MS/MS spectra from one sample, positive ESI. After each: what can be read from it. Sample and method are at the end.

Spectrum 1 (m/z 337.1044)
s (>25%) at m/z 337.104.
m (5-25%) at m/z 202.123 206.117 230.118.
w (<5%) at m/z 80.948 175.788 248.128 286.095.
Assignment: Ion formula C18H18NaO5+; adduct and structure open. Another ion of the same compound would help confirm this. Elutes at 1.5 min.

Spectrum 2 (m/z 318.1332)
s (>25%) at m/z 272.091 [C15H14NO4+ (C2H6O lost)] 290.103 [C15H16NO5+ (C2H4 lost)] 318.132 [C17H20NO5+ (precursor)].
m (5-25%) at m/z 149.060 [C9H9O2+] 150.063 151.065 163.099 [C10H13NO+•].
w (<5%) at m/z 70.085.
Assignment: C17H20NO5+; most likely C17H19NO5 as [M+H]+. No structure assigned. This scan alone may not settle the call. (p = 0.81). Elutes at 1.5 min.

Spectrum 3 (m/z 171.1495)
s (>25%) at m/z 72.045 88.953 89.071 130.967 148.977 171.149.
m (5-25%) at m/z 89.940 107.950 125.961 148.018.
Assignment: Tentative composition C9H19N2O+. Much of the strong signal is not assigned to this ion. Elutes at 1.5 min.

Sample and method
Species: Homo sapiens
Instrument: Q Exactive
Run type: standard
Extract: ethanol-water (9:1)
Method: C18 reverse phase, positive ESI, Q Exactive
